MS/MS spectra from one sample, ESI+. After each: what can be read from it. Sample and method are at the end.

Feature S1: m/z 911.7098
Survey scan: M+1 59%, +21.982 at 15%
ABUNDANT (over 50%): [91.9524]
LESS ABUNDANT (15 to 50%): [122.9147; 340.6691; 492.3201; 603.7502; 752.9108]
Best ion formula, uncertain: C55H100KO7+. This ion alone may not settle the call. Much of the strong signal is not assigned to this ion. Eluted at 18.4 min. Collision energy 27.5.

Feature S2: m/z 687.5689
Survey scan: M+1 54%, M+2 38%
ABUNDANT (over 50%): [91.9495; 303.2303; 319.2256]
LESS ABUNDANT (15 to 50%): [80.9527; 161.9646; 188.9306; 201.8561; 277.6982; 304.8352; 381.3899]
Reads as inorganic or metal-containing ion. Eluted at 18.4 min. Collision energy 27.5.

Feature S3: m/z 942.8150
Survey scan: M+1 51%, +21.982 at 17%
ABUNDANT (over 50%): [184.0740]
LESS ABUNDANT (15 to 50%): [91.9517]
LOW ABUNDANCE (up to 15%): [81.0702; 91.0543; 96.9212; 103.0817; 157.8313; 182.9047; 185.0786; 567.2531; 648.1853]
By mass alone: 91.0543 C7H7+, 81.0702 C6H9+. Eluted at 18.5 min. Collision energy 27.5.

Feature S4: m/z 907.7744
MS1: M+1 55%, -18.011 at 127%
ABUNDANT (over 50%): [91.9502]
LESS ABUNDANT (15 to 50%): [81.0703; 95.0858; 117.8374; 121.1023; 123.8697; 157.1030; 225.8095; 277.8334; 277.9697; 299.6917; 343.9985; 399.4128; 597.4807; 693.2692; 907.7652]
By mass alone: 121.1023 C9H13+, 95.0858 C7H11+, 81.0703 C6H9+. Eluted at 18.5 min. Collision energy 27.5.

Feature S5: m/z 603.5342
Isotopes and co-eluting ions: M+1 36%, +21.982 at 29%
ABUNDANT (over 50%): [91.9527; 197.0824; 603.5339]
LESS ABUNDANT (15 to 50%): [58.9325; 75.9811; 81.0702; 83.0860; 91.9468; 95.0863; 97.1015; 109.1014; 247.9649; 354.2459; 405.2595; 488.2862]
Best ion formula, uncertain: C39H71O4+. The call may need more than this one scan. Much of the strong signal is not assigned to this ion. Eluted at 18.5 min. Collision energy 27.5.

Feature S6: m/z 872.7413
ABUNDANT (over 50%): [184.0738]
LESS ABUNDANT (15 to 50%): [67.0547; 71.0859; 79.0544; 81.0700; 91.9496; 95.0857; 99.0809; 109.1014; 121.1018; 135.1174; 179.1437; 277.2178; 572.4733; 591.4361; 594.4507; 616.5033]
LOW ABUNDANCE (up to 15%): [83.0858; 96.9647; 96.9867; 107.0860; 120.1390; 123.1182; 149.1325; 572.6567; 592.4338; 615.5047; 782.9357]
By mass alone: 109.1014 C8H13+, 95.0857 C7H11+, 81.0700 C6H9+. The spectrum may be mixed. Eluted at 18.7 min. Collision energy 27.5.

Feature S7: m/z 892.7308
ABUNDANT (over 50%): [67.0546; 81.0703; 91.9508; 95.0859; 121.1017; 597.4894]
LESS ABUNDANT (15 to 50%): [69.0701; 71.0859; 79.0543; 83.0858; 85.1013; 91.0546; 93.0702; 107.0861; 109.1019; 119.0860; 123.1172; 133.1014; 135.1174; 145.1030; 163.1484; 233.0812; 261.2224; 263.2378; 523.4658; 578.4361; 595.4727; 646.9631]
Best ion formula, uncertain: C57H98NO6+. This ion alone may not settle the call. The spectrum may be mixed. Eluted at 18.7 min. Collision energy 27.5.

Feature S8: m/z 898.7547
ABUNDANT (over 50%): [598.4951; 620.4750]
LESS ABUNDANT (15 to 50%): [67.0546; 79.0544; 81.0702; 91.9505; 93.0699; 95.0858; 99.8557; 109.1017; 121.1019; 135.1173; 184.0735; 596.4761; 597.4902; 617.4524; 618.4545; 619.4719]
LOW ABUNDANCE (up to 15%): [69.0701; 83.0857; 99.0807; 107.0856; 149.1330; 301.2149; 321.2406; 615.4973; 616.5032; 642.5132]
The ion is C55H102NaO7+. What was isolated is the M+1 isotope of that ion. The spectrum may be mixed. Eluted at 18.7 min. Collision energy 27.5.

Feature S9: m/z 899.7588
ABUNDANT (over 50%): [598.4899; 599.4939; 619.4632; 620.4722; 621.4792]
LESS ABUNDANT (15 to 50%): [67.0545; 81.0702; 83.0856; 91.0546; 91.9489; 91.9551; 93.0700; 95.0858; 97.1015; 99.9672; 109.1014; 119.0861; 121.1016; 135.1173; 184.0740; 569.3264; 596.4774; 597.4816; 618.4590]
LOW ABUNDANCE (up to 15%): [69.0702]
By mass alone: 121.1016 C9H13+, 95.0858 C7H11+, 81.0702 C6H9+. The spectrum may be mixed. Eluted at 18.7 min. Collision energy 27.5.

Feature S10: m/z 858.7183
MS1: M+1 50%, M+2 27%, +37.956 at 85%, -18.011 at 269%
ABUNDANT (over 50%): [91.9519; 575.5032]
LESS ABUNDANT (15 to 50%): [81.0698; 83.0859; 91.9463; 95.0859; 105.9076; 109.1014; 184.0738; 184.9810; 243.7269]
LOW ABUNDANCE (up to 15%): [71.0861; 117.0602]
By mass alone: 109.1014 C8H13+, 95.0859 C7H11+, 83.0859 C6H11+. Eluted at 18.7 min. Collision energy 27.5.

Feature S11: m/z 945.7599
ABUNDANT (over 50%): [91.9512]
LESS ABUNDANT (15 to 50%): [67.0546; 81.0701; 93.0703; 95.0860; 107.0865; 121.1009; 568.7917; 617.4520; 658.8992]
By mass alone: 95.0860 C7H11+, 93.0703 C7H9+, 81.0701 C6H9+. The spectrum may be mixed. Eluted at 18.7 min. Collision energy 27.5.

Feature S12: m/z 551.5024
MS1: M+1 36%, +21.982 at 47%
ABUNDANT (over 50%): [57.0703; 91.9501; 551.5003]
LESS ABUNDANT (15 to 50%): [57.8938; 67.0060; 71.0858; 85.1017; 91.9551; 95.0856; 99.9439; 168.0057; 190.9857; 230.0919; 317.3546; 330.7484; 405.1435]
The ion is C35H67O4+. This scan alone may not settle the call. Much of the strong signal is not assigned to this ion. Eluted at 18.8 min. Collision energy 27.5.

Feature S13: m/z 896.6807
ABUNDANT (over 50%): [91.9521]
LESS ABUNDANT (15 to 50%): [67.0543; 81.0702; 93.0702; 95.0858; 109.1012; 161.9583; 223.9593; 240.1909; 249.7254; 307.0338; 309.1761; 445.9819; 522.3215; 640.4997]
By mass alone: 95.0858 C7H11+, 81.0702 C6H9+, 67.0543 C5H7+. The spectrum may be mixed. Eluted at 18.8 min. Collision energy 27.5.

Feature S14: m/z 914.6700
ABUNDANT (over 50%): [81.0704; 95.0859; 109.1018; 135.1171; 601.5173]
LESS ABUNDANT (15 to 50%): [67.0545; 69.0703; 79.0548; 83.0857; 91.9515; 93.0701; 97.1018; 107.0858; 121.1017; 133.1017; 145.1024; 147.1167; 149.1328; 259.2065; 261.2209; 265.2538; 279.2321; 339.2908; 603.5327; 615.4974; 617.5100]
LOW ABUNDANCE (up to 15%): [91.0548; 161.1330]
By mass alone: 109.1018 C8H13+, 95.0859 C7H11+, 81.0704 C6H9+. The spectrum may be mixed. Eluted at 18.8 min. Collision energy 27.5.

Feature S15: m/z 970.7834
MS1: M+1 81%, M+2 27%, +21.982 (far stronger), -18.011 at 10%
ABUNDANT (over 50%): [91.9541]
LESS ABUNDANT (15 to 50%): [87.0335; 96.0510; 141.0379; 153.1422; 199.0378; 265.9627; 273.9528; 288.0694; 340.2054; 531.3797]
Best ion formula, uncertain: C63H104NO6+. This scan alone may not settle the call. Much of the strong signal is not assigned to this ion. Eluted at 18.8 min. Collision energy 27.5.

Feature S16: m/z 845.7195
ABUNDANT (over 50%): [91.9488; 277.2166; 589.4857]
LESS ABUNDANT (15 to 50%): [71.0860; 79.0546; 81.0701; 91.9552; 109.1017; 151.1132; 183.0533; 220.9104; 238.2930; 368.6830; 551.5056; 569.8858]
By mass alone: 151.1132 C10H15O+, 109.1017 C8H13+, 81.0701 C6H9+. The spectrum may be mixed. Eluted at 18.8 min. Collision energy 27.5.

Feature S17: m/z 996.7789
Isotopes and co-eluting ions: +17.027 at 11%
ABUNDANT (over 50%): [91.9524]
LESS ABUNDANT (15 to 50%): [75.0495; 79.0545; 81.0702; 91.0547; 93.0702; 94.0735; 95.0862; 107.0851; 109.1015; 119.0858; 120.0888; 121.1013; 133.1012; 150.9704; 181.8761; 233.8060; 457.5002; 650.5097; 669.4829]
By mass alone: 119.0858 C9H11+, 93.0702 C7H9+, 81.0702 C6H9+. Eluted at 18.9 min. Collision energy 27.5.

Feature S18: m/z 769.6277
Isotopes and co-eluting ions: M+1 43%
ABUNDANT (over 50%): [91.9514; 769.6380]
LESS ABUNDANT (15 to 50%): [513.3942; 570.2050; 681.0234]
The ion is C47H86NaO6+. This scan alone may not settle the call. Eluted at 18.9 min. Collision energy 27.5.

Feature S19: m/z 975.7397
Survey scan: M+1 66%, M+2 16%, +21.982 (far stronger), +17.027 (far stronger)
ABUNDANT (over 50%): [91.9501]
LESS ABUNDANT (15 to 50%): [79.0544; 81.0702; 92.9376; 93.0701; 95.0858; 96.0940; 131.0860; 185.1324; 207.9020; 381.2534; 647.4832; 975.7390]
Best ion formula, uncertain: C65H99O6+. This ion alone may not settle the call. Eluted at 18.9 min. Collision energy 27.5.

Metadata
Source: Mus musculus
Acquired on: Thermo Q Exactive Orbitrap
Study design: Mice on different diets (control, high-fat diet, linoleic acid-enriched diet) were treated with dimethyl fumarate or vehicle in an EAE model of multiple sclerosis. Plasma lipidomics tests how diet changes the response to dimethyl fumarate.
Treatment: dimethyl fumarate
Material: blood plasma
Medium: control diet
This injection: chromatography: Reversed phase; Thermo Acclaim C30 (150 x 2.1mm,3um); diet: ctrl
Title: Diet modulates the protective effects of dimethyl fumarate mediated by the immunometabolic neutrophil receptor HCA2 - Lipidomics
